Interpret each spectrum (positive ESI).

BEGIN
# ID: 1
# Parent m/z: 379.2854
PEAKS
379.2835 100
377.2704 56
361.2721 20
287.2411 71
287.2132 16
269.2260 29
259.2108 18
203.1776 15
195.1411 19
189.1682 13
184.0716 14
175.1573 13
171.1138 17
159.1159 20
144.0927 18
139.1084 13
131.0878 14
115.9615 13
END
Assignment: Ion formula probably C23H39O4+. Much of the strong signal is not assigned to this ion. Eluted at 8.7 min.

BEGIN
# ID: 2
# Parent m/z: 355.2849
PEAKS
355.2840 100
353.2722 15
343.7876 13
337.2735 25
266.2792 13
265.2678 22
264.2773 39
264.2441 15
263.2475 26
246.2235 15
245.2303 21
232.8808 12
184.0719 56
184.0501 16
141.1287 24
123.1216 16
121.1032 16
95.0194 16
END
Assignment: Mass differences fit H2O to 337.2735. Eluted at 8.7 min.

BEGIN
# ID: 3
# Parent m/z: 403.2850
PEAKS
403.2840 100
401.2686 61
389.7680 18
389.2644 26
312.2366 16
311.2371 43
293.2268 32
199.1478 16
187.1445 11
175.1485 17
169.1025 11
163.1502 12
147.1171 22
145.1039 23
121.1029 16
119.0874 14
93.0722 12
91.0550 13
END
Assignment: The ion is C25H39O4+. Eluted at 8.7 min.

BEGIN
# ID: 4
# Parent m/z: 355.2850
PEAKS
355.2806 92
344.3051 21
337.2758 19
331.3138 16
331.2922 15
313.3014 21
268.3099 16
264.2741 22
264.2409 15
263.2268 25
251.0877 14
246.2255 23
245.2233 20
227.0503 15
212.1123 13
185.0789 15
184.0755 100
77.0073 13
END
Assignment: Unassigned. Eluted at 8.7 min.

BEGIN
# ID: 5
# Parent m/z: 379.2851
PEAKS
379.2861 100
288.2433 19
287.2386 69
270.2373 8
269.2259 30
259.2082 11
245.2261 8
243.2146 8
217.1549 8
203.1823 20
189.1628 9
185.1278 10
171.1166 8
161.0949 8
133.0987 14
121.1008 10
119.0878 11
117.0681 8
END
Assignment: The ion is C23H39O4+. This scan alone may not settle the call. Eluted at 8.8 min.

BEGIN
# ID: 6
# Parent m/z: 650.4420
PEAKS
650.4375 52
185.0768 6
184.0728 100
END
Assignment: Tentatively the lipid PC 25:1;O (C33H64NO9P, [M+H]+). This scan alone may not settle the call. Estimated probability 0.50. Eluted at 8.8 min.
Peaks: 650.4375 C33H65NO9P+ precursor; 184.0728 C5H15NO4P+

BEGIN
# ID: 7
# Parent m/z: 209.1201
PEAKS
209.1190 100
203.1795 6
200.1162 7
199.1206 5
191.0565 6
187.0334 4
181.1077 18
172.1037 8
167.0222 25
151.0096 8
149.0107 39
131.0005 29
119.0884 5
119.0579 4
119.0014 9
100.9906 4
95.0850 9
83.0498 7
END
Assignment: No confident match or formula. Eluted at 8.8 min.

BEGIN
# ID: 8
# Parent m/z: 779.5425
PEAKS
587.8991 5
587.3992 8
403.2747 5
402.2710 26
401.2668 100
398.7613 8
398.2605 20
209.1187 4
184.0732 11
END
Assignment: Tentatively the lipid MG 20:4 (C23H38O4, [2M+Na]+). Another ion of the same compound would help confirm this. Estimated probability 0.88. Eluted at 8.8 min.
Peaks: 401.2668 C23H38NaO4+; 398.2605 C29H34O+•; 184.0732 C9H12O4+•

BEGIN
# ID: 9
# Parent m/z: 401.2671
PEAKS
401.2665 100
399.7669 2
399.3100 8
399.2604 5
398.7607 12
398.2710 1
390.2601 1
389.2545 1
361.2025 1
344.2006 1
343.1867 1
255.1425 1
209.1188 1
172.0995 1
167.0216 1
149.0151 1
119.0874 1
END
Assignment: The ion is C23H38NaO4+. Another ion of the same compound would help confirm this. Eluted at 8.8 min.

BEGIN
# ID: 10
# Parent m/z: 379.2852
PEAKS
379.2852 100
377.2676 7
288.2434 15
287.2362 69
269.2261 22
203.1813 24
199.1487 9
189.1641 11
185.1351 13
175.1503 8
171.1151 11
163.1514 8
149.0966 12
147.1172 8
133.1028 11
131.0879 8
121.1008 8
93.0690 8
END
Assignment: Likely formula C23H38O4 ([M+H]+, ion C23H39O4+). Estimated probability 0.97. Eluted at 8.8 min.
Peaks: 379.2852 C23H39O4+ precursor; 287.2362 C20H31O+ (C3H8O3 lost); 269.2261 C20H29+; 199.1487 C15H19+; 189.1641 C14H21+; 149.0966 C10H13O+; 147.1172 C11H15+; 121.1008 C9H13+; 93.0690 C7H9+

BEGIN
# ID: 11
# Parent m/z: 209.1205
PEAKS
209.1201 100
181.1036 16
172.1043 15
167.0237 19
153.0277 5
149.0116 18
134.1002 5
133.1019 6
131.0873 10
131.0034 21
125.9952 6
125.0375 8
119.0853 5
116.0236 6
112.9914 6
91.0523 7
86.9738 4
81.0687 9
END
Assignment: Unassigned. Eluted at 8.8 min.

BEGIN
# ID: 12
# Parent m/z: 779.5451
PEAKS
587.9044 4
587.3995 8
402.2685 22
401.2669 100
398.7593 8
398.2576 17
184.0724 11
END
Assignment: Tentatively the lipid MG 20:4 (C23H38O4, [2M+Na]+). Another ion of the same compound would help confirm this. Estimated probability 0.79. Eluted at 8.8 min.
Peaks: 184.0724 C9H12O4+•

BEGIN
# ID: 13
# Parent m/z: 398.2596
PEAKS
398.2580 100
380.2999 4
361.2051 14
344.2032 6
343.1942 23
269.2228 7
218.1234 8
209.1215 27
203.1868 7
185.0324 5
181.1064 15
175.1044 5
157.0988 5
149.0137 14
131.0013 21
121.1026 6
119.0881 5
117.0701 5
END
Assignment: Low-mass fragments fit 117.0701 C9H9+. Eluted at 8.8 min.

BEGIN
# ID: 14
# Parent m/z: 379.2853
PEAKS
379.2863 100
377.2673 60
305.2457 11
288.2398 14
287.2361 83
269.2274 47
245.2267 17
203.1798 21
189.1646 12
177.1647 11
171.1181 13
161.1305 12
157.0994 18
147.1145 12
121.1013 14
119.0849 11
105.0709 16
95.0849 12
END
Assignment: Likely formula C23H38O4 ([M+H]+, ion C23H39O4+). Estimated probability 0.95. Eluted at 8.8 min.
Peaks: 379.2863 C23H39O4+ precursor; 287.2361 C20H31O+ (C3H8O3 lost); 269.2274 C20H29+; 245.2267 C18H29+; 203.1798 C15H23+; 189.1646 C14H21+; 177.1647 C13H21+; 121.1013 C9H13+; 119.0849 C9H11+; 95.0849 C7H11+

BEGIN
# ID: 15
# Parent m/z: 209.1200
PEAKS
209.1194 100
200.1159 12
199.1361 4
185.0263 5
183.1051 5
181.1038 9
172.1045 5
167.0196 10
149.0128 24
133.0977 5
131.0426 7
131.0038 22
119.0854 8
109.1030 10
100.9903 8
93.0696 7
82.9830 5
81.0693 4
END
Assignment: Low-mass fragments fit 133.0977 C5H13N2O2+. Eluted at 8.8 min.

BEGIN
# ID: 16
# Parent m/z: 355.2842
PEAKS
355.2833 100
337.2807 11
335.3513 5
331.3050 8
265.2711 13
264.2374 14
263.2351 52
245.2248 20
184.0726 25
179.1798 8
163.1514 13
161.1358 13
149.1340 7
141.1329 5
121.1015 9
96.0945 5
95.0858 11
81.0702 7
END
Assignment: Low-mass fragments fit 121.1015 C9H13+, 95.0858 C7H11+, 81.0702 C6H9+. Eluted at 8.8 min.

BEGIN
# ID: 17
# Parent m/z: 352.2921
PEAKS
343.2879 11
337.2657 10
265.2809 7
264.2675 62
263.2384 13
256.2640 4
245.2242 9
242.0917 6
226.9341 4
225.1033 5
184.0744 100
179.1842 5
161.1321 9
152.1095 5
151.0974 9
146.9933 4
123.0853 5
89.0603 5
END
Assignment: Low-mass fragments fit 89.0603 C4H9O2+. Eluted at 8.8 min.

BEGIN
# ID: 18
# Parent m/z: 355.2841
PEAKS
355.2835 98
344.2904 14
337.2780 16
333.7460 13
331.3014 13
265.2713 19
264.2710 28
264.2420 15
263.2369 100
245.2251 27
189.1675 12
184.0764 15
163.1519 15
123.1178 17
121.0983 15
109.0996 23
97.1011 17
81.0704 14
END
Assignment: Likely the lipid MG 18:2 (C21H38O4, [M+H]+). Eluted at 8.9 min.

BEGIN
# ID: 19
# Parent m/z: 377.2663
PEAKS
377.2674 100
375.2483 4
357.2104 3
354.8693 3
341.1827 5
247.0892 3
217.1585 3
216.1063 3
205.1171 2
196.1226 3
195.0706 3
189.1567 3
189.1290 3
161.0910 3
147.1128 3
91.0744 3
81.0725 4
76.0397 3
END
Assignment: Ion formula probably C21H38NaO4+. Another ion of the same compound would help confirm this. Eluted at 8.9 min.

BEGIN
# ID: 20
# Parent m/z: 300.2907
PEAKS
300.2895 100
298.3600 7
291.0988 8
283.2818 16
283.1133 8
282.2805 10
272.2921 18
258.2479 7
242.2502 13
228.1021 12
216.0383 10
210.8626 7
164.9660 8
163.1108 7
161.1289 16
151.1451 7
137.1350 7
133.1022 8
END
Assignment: Ion formula probably C18H38NO2+. Eluted at 8.9 min.

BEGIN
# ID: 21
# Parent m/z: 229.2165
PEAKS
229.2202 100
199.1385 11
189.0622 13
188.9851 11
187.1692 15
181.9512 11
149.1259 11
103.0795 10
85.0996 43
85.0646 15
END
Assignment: Mass differences fit C3H6 to 187.1692. Low-mass fragments fit 85.0646 C5H9O+. Eluted at 8.9 min.

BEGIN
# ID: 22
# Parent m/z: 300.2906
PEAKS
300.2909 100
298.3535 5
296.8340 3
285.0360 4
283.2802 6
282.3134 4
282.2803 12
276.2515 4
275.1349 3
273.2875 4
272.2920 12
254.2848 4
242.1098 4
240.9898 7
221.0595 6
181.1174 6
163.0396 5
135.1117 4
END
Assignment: Likely formula C18H37NO2 ([M+H]+, ion C18H38NO2+). Eluted at 8.9 min.

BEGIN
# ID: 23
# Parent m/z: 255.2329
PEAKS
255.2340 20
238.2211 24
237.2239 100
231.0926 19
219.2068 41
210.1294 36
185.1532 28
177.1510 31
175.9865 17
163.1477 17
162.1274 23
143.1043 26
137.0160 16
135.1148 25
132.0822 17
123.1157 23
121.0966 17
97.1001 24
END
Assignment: Ion formula probably C16H31O2+. Eluted at 9.2 min.

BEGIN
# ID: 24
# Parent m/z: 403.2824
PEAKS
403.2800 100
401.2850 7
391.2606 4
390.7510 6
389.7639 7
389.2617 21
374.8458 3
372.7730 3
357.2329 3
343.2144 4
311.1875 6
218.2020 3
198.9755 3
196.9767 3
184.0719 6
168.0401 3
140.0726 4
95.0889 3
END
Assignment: Ion formula probably C23H40NaO4+. Another ion of the same compound would help confirm this. Eluted at 9.2 min.

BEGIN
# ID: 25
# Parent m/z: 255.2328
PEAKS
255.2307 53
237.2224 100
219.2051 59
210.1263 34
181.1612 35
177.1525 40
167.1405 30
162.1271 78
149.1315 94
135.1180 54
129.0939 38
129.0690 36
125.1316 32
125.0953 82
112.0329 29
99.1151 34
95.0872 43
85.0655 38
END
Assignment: Ion formula probably C16H31O2+. Eluted at 9.2 min.

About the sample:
Organism: Mus musculus
Instrument: Bruker impact HD (Q-TOF)
Time: embryonic day 17.5
Material: fetal intestine
Project: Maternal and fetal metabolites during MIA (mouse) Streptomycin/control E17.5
Keywords: microbiome, fetomaternal, pregnancy, antibiotics
Repository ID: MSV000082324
